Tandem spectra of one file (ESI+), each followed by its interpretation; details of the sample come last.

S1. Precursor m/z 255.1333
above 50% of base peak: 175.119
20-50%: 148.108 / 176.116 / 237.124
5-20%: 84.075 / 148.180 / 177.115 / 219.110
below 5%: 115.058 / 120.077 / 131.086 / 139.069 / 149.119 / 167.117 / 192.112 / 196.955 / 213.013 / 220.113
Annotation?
Tentatively pyrraline, NC(CCCCn1c(C=O)ccc1CO)C(=O)O (C12H18N2O4, [M+H]+). Elutes at 73 s.
Possible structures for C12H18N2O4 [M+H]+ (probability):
- 0.62 pyrraline, NC(CCCCn1c(C=O)ccc1CO)C(=O)O
- 0.03 NCCCCC(C(=O)O)n1c(C=O)ccc1CO (in silico)
- 0.35 something else
Assigned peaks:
- m/z 131.086 C10H11+
- m/z 167.117 C9H15N2O+
- m/z 219.110 C12H15N2O2+
- m/z 237.124 C12H17N2O3+

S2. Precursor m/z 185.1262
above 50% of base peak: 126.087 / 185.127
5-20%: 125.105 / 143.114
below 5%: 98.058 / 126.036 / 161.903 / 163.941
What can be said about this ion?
Ion formula probably C9H17N2O2+. A better scan would help confirm this. Elutes at 74 s.

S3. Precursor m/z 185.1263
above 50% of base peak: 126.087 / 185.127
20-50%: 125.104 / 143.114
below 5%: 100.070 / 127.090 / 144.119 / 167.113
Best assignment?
Ion formula probably C9H17N2O2+. A better scan would help confirm this. Elutes at 75 s.

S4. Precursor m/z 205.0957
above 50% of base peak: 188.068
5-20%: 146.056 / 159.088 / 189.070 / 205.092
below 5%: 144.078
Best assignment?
Ion formula probably C11H13N2O2+. A better scan would help confirm this. Elutes at 80 s.

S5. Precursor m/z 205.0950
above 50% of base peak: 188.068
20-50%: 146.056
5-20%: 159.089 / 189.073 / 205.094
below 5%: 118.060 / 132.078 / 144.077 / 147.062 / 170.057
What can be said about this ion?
Tentatively Tryptophan, NC(Cc1c[nH]c2ccccc12)C(=O)O (C11H12N2O2, [M+H]+). A better scan would help confirm this. Elutes at 82 s.
Possible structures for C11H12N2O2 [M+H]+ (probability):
- 0.66 Tryptophan, NC(Cc1c[nH]c2ccccc12)C(=O)O
- 0.34 something else
Assigned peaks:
- m/z 188.068 C11H10NO2+
- m/z 205.094 C11H13N2O2+ (precursor)

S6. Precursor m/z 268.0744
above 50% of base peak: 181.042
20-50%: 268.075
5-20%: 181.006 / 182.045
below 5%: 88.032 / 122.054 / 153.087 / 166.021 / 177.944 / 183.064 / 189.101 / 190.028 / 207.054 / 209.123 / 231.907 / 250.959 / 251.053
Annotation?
Tentatively COc1ccc2nc(SCC(N)C(=O)O)[nH]c2c1 (C11H13N3O3S, [M+H]+). Elutes at 90 s.
Possible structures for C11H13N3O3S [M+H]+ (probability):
- 0.69 COc1ccc2nc(SCC(N)C(=O)O)[nH]c2c1
- 0.31 something else
Assigned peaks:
- m/z 181.006 C7H5N2O2S+
- m/z 181.042 C8H9N2OS+
- m/z 190.028 C5H8N3O3S+
- m/z 268.075 C11H14N3O3S+ (precursor)

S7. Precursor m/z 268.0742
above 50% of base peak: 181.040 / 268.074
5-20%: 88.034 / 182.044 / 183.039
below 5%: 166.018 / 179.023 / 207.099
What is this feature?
Likely COc1ccc2nc(SCC(N)C(=O)O)[nH]c2c1 (C11H13N3O3S, [M+H]+). Elutes at 91 s.
Possible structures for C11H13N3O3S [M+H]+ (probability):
- 0.70 COc1ccc2nc(SCC(N)C(=O)O)[nH]c2c1
- 0.30 something else

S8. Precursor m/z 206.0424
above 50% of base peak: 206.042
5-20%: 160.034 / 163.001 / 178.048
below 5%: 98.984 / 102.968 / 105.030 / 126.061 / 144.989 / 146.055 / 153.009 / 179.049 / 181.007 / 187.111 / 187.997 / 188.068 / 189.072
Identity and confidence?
Composition C10H8NO4+; not identified further. A better scan would help confirm this. Elutes at 106 s.

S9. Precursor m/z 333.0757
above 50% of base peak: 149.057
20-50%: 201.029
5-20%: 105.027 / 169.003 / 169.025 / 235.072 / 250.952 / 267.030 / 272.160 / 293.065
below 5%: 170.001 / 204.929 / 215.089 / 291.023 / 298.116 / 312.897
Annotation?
Candidate ion formulas, none certain: C12H17N2O7S+ (score 0.13, explains 68%). Elutes at 110 s.

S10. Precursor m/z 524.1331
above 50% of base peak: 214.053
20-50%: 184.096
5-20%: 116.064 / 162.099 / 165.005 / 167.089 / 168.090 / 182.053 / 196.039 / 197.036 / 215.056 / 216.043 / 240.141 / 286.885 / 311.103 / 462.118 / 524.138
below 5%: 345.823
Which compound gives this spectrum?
Candidate ion formulas, none certain: C22H26N3O10S+ (score 0.11, explains 86%). Elutes at 113 s.

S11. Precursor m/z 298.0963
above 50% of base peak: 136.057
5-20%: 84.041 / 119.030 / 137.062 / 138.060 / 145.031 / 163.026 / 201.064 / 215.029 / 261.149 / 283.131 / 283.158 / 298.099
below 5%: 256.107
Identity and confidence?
Likely 5'-methylthioadenosine, CSCC1OC(n2cnc3c(N)ncnc32)C(O)C1O (C11H15N5O3S, [M+H]+). Elutes at 114 s.
Possible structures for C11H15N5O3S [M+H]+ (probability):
- 0.70 5'-methylthioadenosine, CSCC1OC(n2cnc3c(N)ncnc32)C(O)C1O
- 0.30 something else
Assigned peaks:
- m/z 145.031 C6H9O2S+
- m/z 298.099 C11H16N5O3S+ (precursor)

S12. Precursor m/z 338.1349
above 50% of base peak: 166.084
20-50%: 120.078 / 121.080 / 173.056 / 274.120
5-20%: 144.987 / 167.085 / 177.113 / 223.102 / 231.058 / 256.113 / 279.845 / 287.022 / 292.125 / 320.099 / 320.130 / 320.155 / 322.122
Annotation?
Ion formula probably C15H20N3O6+. Elutes at 114 s.
Possible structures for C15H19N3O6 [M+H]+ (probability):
- 0.13 Asp-Gly-Phe, NC(CC(=O)O)C(=O)NCC(=O)NC(Cc1ccccc1)C(=O)O
- 0.06 O=C(CO)NCC(=O)NCC(=O)NC(Cc1ccccc1)C(=O)O
- 0.04 Gly-Asp-Phe, NCC(=O)NC(CC(=O)O)C(=O)NC(Cc1ccccc1)C(=O)O
- 0.77 something else
Assigned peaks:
- m/z 144.987 C3HN2O5+
- m/z 166.084 C9H12NO2+
- m/z 173.056 C6H9N2O4+
- m/z 231.058 C8H11N2O6+
- m/z 274.120 C14H16N3O3+

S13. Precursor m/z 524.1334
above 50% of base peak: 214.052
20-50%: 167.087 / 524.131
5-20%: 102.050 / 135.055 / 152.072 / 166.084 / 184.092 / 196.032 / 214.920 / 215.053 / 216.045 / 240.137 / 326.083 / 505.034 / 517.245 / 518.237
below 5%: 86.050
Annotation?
Candidate ion formulas, none certain: C22H26N3O10S+ (score 0.08, explains 77%). Elutes at 115 s.

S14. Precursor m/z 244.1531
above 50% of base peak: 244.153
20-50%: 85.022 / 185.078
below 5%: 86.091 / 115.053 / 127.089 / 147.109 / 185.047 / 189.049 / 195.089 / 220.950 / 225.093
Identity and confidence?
Composition C12H22NO4+; not identified further. Class: Fatty Acyls. A better scan would help confirm this. Elutes at 118 s.
Assigned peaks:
- m/z 115.053 C9H7+
- m/z 185.078 C9H13O4+
- m/z 244.153 C12H22NO4+ (precursor)

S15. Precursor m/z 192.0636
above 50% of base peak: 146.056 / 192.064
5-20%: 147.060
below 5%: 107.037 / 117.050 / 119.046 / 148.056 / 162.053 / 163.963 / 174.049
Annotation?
Composition C10H10NO3+; not identified further. A better scan would help confirm this. Elutes at 120 s.

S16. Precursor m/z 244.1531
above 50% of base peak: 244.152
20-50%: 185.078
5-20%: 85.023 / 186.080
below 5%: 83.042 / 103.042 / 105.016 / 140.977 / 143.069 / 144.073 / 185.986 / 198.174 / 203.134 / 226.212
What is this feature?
Composition C12H22NO4+; not identified further. Elutes at 120 s.

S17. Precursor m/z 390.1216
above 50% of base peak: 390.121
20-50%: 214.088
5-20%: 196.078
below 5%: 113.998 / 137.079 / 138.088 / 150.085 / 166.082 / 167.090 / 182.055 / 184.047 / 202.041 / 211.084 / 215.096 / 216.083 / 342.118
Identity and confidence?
Likely formula C16H24NO8S ([M]+, ion C16H24NO8S+). Class: Cinnamic acids and derivatives. A better scan would help confirm this. Elutes at 122 s.
Possible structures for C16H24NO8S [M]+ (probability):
- 0.12 COc1cc(C=CC(=O)OCC[N+](C)(C)C)cc(OC)c1OS(=O)(=O)O (in silico)
- 0.88 something else
Assigned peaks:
- m/z 196.078 C10H14NOS+
- m/z 214.088 C10H16NO2S+
- m/z 216.083 C13H14NS+
- m/z 390.121 C16H24NO8S+ (precursor)

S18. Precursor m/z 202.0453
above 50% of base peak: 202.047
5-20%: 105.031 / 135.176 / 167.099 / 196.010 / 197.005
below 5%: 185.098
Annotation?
Composition C9H9NNaO3+; not identified further. This ion alone may not settle the call. Elutes at 123 s.

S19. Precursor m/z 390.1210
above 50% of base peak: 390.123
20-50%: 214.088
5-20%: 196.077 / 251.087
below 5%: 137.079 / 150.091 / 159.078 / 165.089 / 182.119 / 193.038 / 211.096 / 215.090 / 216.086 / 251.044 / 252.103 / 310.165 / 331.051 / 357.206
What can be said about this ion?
Likely formula C16H24NO8S ([M]+, ion C16H24NO8S+). Class: Cinnamic acids and derivatives. A better scan would help confirm this. Elutes at 123 s.
Possible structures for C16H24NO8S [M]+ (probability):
- 0.12 COc1cc(C=CC(=O)OCC[N+](C)(C)C)cc(OC)c1OS(=O)(=O)O (in silico)
- 0.88 something else
Assigned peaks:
- m/z 137.079 C5H13O4+
- m/z 150.091 C9H12NO+
- m/z 159.078 C11H11O+
- m/z 165.089 C10H13O2+
- m/z 211.096 C11H15O4+
- m/z 214.088 C10H16NO2S+
- m/z 216.086 C9H14NO5+
- m/z 252.103 C13H18NO2S+
- m/z 310.165 C16H24NO5+
- m/z 390.123 C16H24NO8S+ (precursor)

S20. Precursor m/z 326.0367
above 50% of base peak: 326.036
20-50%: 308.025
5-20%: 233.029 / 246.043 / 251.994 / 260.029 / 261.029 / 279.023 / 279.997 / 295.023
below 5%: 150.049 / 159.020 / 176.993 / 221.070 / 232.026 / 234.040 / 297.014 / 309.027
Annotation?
Tentatively Urothion, CSc1c(C(O)CO)sc2nc3nc(N)[nH]c(=O)c3nc12 (C11H11N5O3S2, [M+H]+). A better scan would help confirm this. Elutes at 124 s.
Possible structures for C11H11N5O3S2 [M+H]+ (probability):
- 0.66 Urothion, CSc1c(C(O)CO)sc2nc3nc(N)[nH]c(=O)c3nc12
- 0.34 something else
Assigned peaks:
- m/z 232.026 C9H6N5OS+
- m/z 246.043 C10H8N5OS+
- m/z 260.029 C7H10N5O2S2+
- m/z 279.997 C9H6N5O2S2+
- m/z 308.025 C11H10N5O2S2+
- m/z 326.036 C11H12N5O3S2+ (precursor)

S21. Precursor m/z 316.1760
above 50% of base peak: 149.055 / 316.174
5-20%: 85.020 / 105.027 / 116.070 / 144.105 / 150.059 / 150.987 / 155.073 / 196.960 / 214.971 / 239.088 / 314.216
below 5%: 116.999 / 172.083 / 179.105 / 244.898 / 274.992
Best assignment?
Ion formula probably C15H26NO6+. A better scan would help confirm this. Much of the strong signal is not assigned to this ion. Elutes at 126 s.

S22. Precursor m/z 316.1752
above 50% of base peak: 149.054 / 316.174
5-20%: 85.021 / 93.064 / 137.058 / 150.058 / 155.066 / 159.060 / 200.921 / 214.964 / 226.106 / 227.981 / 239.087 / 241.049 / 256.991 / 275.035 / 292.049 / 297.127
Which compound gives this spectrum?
Ion formula probably C15H26NO6+. A better scan would help confirm this. Much of the strong signal is not assigned to this ion. Elutes at 126 s.

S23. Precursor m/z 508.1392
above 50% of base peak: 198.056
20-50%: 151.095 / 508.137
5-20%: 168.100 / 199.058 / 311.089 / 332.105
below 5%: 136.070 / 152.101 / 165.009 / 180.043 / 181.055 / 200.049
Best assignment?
Ion formula probably C22H26N3O9S+. Elutes at 127 s.
Possible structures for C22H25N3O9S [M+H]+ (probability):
- 0.14 COc1c(C)cnc(CS(=O)c2nc3ccc(OC4OC(C(=O)O)C(O)C(O)C4O)cc3[nH]2)c1C (in silico)
- 0.86 something else
Assigned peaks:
- m/z 136.070 C3H10N3O3+
- m/z 151.095 C6H15O4+
- m/z 168.100 C9H14NO2+
- m/z 332.105 C16H18N3O3S+
- m/z 508.137 C22H26N3O9S+ (precursor)

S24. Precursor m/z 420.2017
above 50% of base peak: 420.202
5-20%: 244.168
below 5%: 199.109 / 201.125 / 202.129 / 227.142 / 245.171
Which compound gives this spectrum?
[M+H]+ of C22H29NO7; a weak lead is O=C(O)C1OC(Oc2ccc3c(c2)C24CCCCC2C(C3)NCC4)C(O)C(O)C1O or something close to it. Class: Morphinans. Elutes at 129 s.
Possible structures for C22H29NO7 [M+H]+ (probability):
- 0.68 O=C(O)C1OC(Oc2ccc3c(c2)C24CCCCC2C(C3)NCC4)C(O)C(O)C1O
- 0.04 O=C(O)C1OC(Oc2ccc3c(c2)C24CCNC(CC2)CC4CC3)C(O)C(O)C1O
- 0.28 something else
Assigned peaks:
- m/z 199.109 C14H15O+
- m/z 201.125 C14H17O+
- m/z 227.142 C16H19O+
- m/z 244.168 C16H22NO+
- m/z 420.202 C22H30NO7+ (precursor)

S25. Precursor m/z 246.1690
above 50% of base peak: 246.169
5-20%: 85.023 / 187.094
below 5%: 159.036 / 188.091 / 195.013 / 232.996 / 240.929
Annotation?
Composition C12H24NO4+; not identified further. A better scan would help confirm this. Elutes at 129 s.

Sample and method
Organism: Homo sapiens
Instrument: maXis
Run details: clinical group: healthy; material: urine
Dataset: DrugMetabolism
